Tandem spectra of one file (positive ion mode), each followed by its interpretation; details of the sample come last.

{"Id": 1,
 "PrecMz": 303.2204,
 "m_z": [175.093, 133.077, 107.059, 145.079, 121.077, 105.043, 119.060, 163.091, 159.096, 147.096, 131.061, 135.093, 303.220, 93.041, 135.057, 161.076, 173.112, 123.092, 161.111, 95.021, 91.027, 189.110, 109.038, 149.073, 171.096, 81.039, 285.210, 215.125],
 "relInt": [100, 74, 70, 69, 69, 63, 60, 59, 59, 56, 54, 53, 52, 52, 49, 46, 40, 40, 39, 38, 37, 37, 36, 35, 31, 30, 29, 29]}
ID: Losses from the precursor: H2O to 285.210. Low-mass fragments fit 123.092 C7H11N2+. Formula: undetermined. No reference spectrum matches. Eluted at 2 s.

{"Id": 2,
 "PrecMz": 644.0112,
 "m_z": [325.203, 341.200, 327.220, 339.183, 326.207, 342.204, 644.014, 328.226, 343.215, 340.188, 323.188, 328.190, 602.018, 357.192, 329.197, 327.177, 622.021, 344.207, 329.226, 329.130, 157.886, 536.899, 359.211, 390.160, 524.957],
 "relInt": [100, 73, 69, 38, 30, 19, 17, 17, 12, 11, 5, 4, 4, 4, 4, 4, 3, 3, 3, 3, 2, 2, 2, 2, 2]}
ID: Reads as inorganic or metal-containing ion. This scan alone may not settle the call. Eluted at 3 s.

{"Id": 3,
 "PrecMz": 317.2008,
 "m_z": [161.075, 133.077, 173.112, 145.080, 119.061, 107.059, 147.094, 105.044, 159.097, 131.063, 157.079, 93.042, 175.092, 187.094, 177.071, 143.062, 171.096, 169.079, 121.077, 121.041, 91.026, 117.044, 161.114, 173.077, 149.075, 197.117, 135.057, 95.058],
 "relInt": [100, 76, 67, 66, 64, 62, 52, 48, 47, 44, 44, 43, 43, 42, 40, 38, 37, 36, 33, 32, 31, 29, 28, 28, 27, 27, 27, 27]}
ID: Low-mass fragments fit 119.061 C7H7N2+. Formula: undetermined. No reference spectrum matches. Eluted at 8 s.

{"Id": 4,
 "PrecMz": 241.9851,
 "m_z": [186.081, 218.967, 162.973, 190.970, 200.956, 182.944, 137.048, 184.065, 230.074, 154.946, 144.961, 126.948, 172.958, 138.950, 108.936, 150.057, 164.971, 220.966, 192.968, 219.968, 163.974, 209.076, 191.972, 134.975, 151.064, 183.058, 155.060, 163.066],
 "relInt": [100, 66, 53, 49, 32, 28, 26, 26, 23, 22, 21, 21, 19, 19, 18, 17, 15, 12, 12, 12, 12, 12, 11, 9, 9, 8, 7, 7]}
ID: Reads as inorganic or metal-containing ion. Eluted at 13 s.

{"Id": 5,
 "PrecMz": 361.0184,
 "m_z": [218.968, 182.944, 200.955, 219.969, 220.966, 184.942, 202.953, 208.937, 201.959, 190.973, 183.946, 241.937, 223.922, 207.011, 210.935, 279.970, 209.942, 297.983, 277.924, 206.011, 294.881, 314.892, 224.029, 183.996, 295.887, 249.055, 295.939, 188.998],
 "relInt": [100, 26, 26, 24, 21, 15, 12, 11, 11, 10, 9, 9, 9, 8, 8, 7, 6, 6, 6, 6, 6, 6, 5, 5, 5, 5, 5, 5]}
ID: Reads as inorganic or metal-containing ion. This scan alone may not settle the call. Eluted at 13 s.

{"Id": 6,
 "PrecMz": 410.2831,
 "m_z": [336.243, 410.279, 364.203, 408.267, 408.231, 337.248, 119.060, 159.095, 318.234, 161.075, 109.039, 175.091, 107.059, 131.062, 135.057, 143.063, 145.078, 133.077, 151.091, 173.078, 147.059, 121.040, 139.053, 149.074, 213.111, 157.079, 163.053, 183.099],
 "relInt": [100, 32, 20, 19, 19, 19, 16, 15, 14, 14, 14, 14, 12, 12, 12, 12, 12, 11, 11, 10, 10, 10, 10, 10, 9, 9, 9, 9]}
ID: Low-mass fragments fit 119.060 C7H7N2+. Formula: undetermined. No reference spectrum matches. Eluted at 22 s.

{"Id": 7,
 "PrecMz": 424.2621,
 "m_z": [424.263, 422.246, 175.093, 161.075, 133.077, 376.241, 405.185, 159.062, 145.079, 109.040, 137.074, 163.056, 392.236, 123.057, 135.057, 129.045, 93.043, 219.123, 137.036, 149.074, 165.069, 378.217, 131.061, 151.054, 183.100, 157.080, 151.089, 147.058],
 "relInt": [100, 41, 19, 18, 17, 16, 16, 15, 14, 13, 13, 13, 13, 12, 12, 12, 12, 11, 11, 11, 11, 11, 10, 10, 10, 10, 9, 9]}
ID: Losses from the precursor: CH4O to 392.236. Low-mass fragments fit 129.045 C8H5N2+. Formula: undetermined. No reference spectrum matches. Eluted at 22 s.

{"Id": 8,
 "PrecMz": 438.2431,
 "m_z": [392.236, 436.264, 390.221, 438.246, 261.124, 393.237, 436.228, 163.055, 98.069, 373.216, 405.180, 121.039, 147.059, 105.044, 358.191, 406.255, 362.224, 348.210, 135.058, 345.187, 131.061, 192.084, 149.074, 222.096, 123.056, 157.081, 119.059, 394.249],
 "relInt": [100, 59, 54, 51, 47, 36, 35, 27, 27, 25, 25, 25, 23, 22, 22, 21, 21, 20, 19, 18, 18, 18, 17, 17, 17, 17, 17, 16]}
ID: Losses from the precursor: CH2O2 to 392.236. Formula: undetermined. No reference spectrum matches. Eluted at 24 s.

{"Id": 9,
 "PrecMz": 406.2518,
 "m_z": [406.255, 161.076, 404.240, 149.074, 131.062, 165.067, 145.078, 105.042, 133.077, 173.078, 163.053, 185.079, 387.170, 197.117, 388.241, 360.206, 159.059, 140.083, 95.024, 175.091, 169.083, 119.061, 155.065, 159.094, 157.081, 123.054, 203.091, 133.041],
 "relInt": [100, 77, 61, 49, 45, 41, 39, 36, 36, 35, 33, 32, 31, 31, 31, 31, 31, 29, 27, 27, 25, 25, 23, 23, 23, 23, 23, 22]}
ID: Losses from the precursor: H2O to 388.241. Low-mass fragments fit 95.024 C4H3N2O+. Formula: undetermined. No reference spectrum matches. Eluted at 27 s.

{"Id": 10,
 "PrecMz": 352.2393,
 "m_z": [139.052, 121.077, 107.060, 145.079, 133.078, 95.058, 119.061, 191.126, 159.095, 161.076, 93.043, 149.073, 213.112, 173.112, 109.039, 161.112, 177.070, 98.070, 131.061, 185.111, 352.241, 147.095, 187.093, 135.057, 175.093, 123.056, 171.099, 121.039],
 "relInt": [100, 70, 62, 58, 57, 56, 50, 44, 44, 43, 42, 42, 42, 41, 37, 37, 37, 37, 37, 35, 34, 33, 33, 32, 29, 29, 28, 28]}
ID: Low-mass fragments fit 123.056 C6H7N2O+, 107.060 C6H7N2+. Formula: undetermined. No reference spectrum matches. Eluted at 29 s.

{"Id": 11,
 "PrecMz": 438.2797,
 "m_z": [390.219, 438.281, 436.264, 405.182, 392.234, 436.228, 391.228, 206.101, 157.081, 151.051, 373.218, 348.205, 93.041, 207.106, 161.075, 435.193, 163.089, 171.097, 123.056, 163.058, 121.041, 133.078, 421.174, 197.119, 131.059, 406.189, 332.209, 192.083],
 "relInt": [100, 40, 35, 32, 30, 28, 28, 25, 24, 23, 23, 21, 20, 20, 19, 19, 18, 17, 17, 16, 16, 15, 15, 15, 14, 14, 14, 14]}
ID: Low-mass fragments fit 123.056 C6H7N2O+. Formula: undetermined. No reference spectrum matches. Eluted at 30 s.

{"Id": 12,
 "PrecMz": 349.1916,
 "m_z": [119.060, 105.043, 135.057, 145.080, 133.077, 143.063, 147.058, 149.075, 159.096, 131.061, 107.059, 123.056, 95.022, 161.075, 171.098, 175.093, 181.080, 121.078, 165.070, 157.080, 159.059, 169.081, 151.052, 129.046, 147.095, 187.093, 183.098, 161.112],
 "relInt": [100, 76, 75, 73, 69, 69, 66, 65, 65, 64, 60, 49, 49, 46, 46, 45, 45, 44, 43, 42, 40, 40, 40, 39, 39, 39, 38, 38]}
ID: Best ion formula, uncertain: C22H25N2O2+. This ion alone may not settle the call. Much of the strong signal is not assigned to this ion. Eluted at 34 s.

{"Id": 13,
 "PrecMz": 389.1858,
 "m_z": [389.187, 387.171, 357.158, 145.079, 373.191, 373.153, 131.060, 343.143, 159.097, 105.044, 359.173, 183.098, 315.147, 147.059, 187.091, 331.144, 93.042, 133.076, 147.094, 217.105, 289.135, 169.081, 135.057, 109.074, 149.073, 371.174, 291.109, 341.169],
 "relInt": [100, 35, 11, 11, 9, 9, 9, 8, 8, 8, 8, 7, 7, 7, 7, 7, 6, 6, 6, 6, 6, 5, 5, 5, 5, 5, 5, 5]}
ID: Losses from the precursor: H2O to 371.174, CH4O to 357.158, C2H6O to 343.143. Ranked ion formulas (unconfirmed): C16H29N4O5S+ (72% of fragment height). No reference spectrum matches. Eluted at 36 s.

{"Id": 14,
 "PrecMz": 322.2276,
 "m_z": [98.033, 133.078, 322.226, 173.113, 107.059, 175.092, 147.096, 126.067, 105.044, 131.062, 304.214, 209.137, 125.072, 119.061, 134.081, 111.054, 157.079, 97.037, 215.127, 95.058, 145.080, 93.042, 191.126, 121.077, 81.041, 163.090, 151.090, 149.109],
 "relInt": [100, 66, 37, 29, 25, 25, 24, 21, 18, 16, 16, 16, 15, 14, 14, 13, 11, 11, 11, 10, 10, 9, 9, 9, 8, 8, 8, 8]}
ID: Low-mass fragments fit 119.061 C7H7N2+. Formula: undetermined. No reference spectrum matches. Eluted at 38 s.

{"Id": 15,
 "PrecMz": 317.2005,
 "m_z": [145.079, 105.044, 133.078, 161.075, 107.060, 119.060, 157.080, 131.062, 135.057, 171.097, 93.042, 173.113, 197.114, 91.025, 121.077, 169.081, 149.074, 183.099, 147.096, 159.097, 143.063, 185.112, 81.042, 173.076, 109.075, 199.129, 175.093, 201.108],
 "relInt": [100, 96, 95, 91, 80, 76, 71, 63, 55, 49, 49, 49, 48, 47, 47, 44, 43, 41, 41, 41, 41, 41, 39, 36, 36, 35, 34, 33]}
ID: Low-mass fragments fit 119.060 C7H7N2+. Formula: undetermined. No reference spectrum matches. Eluted at 42 s.

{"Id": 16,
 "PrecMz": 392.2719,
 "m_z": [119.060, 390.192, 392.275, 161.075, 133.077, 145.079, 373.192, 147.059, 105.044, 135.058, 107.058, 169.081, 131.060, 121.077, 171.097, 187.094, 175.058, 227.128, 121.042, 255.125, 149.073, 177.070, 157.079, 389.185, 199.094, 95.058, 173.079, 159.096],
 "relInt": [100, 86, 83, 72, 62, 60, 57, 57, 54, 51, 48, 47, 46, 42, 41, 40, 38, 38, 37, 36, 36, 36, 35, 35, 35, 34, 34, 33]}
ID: Low-mass fragments fit 119.060 C7H7N2+. Formula: undetermined. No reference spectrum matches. Eluted at 44 s.

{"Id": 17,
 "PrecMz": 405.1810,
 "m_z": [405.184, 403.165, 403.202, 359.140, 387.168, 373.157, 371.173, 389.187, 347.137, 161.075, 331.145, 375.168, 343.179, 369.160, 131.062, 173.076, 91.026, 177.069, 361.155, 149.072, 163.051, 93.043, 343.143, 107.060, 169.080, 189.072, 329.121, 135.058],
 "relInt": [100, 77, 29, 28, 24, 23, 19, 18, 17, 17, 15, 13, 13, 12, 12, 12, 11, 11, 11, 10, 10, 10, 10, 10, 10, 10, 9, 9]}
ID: Losses from the precursor: 2 H2O to 369.160. Low-mass fragments fit 107.060 C6H7N2+. Formula: undetermined. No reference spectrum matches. Eluted at 47 s.

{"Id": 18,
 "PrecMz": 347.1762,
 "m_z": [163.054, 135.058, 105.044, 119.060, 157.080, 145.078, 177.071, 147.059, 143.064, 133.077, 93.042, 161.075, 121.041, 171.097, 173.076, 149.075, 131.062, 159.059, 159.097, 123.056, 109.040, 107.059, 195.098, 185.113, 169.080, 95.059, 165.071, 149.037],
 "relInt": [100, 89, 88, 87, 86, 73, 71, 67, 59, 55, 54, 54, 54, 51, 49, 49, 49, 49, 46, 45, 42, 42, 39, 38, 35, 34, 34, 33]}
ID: Best ion formula, uncertain: C22H23N2O2+. May be an in-source fragment. Much of the strong signal is not assigned to this ion. Eluted at 50 s.

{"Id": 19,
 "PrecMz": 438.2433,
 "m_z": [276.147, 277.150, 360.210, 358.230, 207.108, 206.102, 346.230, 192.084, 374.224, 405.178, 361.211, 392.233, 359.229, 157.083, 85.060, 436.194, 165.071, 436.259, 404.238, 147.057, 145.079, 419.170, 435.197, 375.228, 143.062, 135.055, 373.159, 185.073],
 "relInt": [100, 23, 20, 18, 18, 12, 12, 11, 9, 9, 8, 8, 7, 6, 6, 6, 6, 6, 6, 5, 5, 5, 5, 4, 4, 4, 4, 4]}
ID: Ranked ion formulas (unconfirmed): C22H36N3O4S+ (62% of fragment height). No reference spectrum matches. Eluted at 53 s.

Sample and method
Organism: Sarcophyton glaucum
Instrument: maXis
Preparation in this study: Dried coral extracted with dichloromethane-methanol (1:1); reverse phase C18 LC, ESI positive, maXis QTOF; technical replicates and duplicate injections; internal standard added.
Material: soft coral crude extract
Latitude and longitude as deposited: 7.26 N, 134.52 E
Strain: S. glaucum clade D
Method: C18 reverse phase, ESI positive, maXis
Extract: dichloromethane-methanol (1:1)
Setting: Short Drop-Off, outer slope
Dataset: Sarcophyton coral samples from Palau
Tags: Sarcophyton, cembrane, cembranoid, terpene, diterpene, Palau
